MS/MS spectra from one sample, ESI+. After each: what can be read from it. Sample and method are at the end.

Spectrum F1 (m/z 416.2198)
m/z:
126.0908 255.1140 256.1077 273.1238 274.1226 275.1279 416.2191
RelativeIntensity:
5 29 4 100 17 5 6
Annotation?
Ion formula probably C22H30N3O5+. Confidence 0.62. tR 195 s.
Fragment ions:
126.0908 C7H12NO+
255.1140 C15H15N2O2+ loss of C7H15NO3
256.1077 C14H14N3O2+ loss of C8H16O3
273.1238 C15H17N2O3+ loss of C7H13NO2
274.1226 C19H16NO+ loss of C3H14N2O4
416.2191 C22H30N3O5+ precursor

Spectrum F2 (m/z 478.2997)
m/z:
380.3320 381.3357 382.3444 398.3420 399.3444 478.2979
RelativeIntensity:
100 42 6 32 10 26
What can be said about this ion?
Ion formula probably C27H44NO4S+. Likely class: Steroids and steroid derivatives. Confidence 0.63. tR 265 s.
Fragment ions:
380.3320 C27H42N+ loss of H2O4S
382.3444 C27H44N+ loss of O4S
398.3420 C27H44NO+ loss of SO3
478.2979 C27H44NO4S+ precursor

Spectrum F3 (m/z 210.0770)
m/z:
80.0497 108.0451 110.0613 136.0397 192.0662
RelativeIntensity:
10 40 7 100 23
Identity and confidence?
Likely 2-hydroxy-5-(propanoylamino)benzoic acid, CCC(=O)Nc1ccc(O)c(C(=O)O)c1 (C10H11NO4, [M+H]+). Confidence 0.79. tR 161 s.
Fragment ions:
80.0497 C5H6N+ loss of C5H6O4
108.0451 C6H6NO+ loss of C4H6O3
136.0397 C7H6NO2+ loss of C3H6O2
192.0662 C10H10NO3+ loss of H2O
Chance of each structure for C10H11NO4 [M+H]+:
2-hydroxy-5-(propanoylamino)benzoic acid, CCC(=O)Nc1ccc(O)c(C(=O)O)c1 (79%)
other (21%)

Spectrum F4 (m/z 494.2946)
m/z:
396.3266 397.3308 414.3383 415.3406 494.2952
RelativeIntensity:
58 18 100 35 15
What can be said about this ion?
C27H44NO5S+; most likely C27H43NO5S as [M+H]+. No structure assigned. Confidence 0.81. tR 252 s.
Fragment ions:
396.3266 C27H42NO+ loss of H2O4S
414.3383 C27H44NO2+ loss of SO3
494.2952 C27H44NO5S+ precursor

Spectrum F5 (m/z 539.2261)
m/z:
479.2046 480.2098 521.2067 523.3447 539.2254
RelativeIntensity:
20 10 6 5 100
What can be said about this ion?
C28H36NaO9+; most likely C28H36O9 as [M+Na]+. No structure assigned. A better scan would help confirm this. Confidence 0.79. tR 289 s.

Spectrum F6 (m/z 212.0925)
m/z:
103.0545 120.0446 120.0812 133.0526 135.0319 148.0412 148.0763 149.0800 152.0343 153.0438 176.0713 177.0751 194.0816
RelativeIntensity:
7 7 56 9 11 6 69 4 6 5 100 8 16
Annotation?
Tentatively CC(O)CNc1c(O)cccc1C(=O)O or a related isomer (C10H13NO4, [M+H]+). Confidence 0.59. tR 29 s.
Fragment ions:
103.0545 C8H7+ loss of C2H7NO4
120.0446 C7H6NO+ loss of C3H8O3
120.0812 C8H10N+ loss of C2H4O4
148.0763 C9H10NO+ loss of CH2O2 + H2O
152.0343 C7H6NO3+ loss of C3H8O
176.0713 C10H10NO2+ loss of 2 H2O
194.0816 C10H12NO3+ loss of H2O
Chance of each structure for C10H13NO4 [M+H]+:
CC(O)CNc1cc(C(=O)O)ccc1O (17%)
CC(O)CNc1c(O)cccc1C(=O)O (10%)
CC(O)CNc1ccc(O)c(C(=O)O)c1 (in silico) (7%)
other (66%)

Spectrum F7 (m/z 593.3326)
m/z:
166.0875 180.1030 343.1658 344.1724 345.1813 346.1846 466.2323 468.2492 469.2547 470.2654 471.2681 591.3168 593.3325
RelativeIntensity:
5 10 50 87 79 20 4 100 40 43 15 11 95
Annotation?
C33H45N4O6+; most likely C33H44N4O6 as [M+H]+. No structure assigned. Confidence 0.86. tR 246 s.
Fragment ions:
180.1030 C10H14NO2+
466.2323 C26H32N3O5+ loss of C7H13NO
593.3325 C33H45N4O6+ precursor
Chance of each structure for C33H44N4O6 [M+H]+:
CCC1=C(C)C(=O)NC1CC1=NC(=Cc2[nH]c(CC3NC(=O)C(CC)C3C)c(C)c2CCC(=O)O)C(CCC(=O)O)=C1C (in silico) (12%)
CCC=C(C)C(Cc1[nH]c(C=C2N=C(CC3NC(=O)C(C)=C3CC)C(C)=C2CCC(=O)O)c(CCC(=O)O)c1C)NC=O (4%)
other (84%)

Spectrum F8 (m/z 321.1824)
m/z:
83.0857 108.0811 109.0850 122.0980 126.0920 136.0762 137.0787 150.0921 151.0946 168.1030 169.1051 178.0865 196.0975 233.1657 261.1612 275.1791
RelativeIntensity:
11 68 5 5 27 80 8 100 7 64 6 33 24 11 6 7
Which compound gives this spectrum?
C17H25N2O4+; most likely C17H24N2O4 as [M+H]+. No structure assigned. A better scan would help confirm this. Confidence 0.84. tR 236 s.
Fragment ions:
83.0857 C6H11+
108.0811 C7H10N+
126.0920 C7H12NO+ loss of C10H13NO3
136.0762 C8H10NO+ loss of C9H15NO3
150.0921 C9H12NO+ loss of C8H13NO3
178.0865 C10H12NO2+ loss of C7H13NO2
196.0975 C10H14NO3+ loss of C7H11NO
233.1657 C14H21N2O+ loss of C3H4O3
261.1612 C15H21N2O2+ loss of C2H4O2

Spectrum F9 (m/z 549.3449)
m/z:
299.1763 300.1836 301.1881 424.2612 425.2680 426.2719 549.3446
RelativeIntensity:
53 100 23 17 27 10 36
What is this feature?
C32H45N4O4+; most likely C32H44N4O4 as [M+H]+. No structure assigned. A better scan would help confirm this. Confidence 0.89. tR 275 s.
Fragment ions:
425.2680 C27H37O4+ loss of C5H8N4
549.3446 C32H45N4O4+ precursor

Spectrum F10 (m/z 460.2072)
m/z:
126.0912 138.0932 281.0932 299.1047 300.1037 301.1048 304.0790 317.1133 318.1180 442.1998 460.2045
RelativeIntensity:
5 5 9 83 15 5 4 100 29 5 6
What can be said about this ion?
Ion formula probably C23H30N3O7+. Confidence 0.73. tR 197 s.
Fragment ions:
126.0912 C7H12NO+
299.1047 C21H15O2+ loss of C2H15N3O5
300.1037 C20H14NO2+ loss of C3H16N2O5
304.0790 C15H14NO6+ loss of C8H16N2O
317.1133 C16H17N2O5+ loss of C7H13NO2
442.1998 C23H28N3O6+ loss of H2O
460.2045 C23H30N3O7+ precursor

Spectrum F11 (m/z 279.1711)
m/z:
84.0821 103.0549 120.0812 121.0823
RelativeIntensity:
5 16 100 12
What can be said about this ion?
Tentatively 2-[[(2S)-2-amino-3-phenylpropanoyl]amino]hexanoic acid, CCCCC(NC(=O)C(N)Cc1ccccc1)C(=O)O or a related isomer (C15H22N2O3, [M+H]+). Confidence 0.52. tR 166 s.
Fragment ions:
103.0549 C8H7+ loss of C7H16N2O3
120.0812 C8H10N+ loss of C7H13NO3

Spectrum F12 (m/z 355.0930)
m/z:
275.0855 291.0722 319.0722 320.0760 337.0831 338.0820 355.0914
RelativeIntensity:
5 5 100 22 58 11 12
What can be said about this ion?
C18H15N2O6+; most likely C18H14N2O6 as [M+H]+. No structure assigned. Confidence 0.82. tR 182 s.
Fragment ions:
319.0722 C18H11N2O4+ loss of 2 H2O
337.0831 C18H13N2O5+ loss of H2O
355.0914 C18H15N2O6+ precursor
Chance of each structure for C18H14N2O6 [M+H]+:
pyrazolofluostatin B, CC1(O)c2[nH]nc3c(O)c4c(c(c23)C(O)C1O)C(=O)c1cccc(O)c1-4 (18%)
other (82%)

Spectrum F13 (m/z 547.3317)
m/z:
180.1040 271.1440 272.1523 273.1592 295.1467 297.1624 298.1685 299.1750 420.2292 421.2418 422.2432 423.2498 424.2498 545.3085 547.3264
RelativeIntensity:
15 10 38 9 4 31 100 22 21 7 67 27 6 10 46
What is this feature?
Ion formula probably C32H43N4O4+. A better scan would help confirm this. Confidence 0.71. tR 263 s.
Fragment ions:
271.1440 C16H19N2O2+
273.1592 C16H21N2O2+
295.1467 C23H19+
297.1624 C23H21+
299.1750 C18H23N2O2+
423.2498 C27H35O4+ loss of C5H8N4
547.3264 C32H43N4O4+ precursor

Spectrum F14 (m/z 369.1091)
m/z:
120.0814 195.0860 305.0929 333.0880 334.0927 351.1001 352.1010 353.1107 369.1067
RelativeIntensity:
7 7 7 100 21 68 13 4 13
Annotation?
C19H17N2O6+; most likely C19H16N2O6 as [M+H]+. No structure assigned. tR 192 s.

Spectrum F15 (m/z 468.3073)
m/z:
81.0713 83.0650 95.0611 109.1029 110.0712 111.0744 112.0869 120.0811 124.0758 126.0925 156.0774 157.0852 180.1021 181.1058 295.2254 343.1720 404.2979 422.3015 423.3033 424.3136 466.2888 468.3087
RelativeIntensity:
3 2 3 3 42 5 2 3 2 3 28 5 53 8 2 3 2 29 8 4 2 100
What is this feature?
Ion formula probably C24H42N3O6+. Confidence 0.52. tR 242 s.
Fragment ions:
95.0611 C5H7N2+
110.0712 C5H8N3+
112.0869 C5H10N3+
120.0811 C8H10N+
124.0758 C7H10NO+
157.0852 C8H13O3+
180.1021 C10H14NO2+
295.2254 C18H31O3+ loss of C6H11N3O3
422.3015 C23H40N3O4+ loss of CH2O2
424.3136 C23H42N3O4+ loss of CO2
468.3087 C24H42N3O6+ precursor

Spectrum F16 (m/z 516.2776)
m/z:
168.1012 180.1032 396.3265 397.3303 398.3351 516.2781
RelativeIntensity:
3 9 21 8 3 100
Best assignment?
Ion formula probably C27H43NNaO5S+. This ion alone may not settle the call. tR 252 s.

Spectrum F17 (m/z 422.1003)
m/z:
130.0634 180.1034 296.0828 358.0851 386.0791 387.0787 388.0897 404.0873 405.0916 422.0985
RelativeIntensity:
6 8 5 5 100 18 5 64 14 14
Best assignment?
Ion formula probably C21H16N3O7+. Confidence 0.66. tR 210 s.
Fragment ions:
296.0828 C19H10N3O+ loss of C2H6O6
386.0791 C21H12N3O5+ loss of 2 H2O
404.0873 C21H14N3O6+ loss of H2O
422.0985 C21H16N3O7+ precursor

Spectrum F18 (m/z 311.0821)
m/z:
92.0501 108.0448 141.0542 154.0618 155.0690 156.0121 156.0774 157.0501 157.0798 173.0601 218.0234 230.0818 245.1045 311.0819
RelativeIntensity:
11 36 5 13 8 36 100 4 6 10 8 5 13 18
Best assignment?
Likely Sulfadimethoxine, COc1cc(NS(=O)(=O)c2ccc(N)cc2)nc(OC)n1 (C12H14N4O4S, [M+H]+). Confidence 0.79. tR 231 s.
Fragment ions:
92.0501 C6H6N+
108.0448 C6H6NO+
141.0542 C7H9O3+ loss of C5H6N4OS
155.0690 C8H11O3+ loss of C4H4N4OS
156.0121 C6H6NO2S+ loss of C6H9N3O2
218.0234 C6H8N3O4S+ loss of C6H7N
245.1045 C12H13N4O2+ loss of H2O2S
311.0819 C12H15N4O4S+ precursor
Chance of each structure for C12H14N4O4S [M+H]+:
Sulfadimethoxine, COc1cc(NS(=O)(=O)c2ccc(N)cc2)nc(OC)n1 (79%)
sulphamoprine, COc1cc(OC)nc(NS(=O)(=O)c2ccc(N)cc2)n1 (9%)
Sulfadoxine, COc1ncnc(NS(=O)(=O)c2ccc(N)cc2)c1OC (5%)
other (7%)

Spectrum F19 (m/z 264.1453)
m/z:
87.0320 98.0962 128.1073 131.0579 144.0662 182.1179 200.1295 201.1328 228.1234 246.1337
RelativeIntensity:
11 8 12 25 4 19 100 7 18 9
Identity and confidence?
C11H22NO6+; most likely C11H21NO6 as [M+H]+. No structure assigned. tR 24 s.

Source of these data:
Organism or sample type: Homo sapiens
MS platform: impact
Treatment: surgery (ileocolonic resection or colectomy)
Material: feces
Clinical group: Crohn's disease
Project: SEED Grants - IBD Fecal
Repository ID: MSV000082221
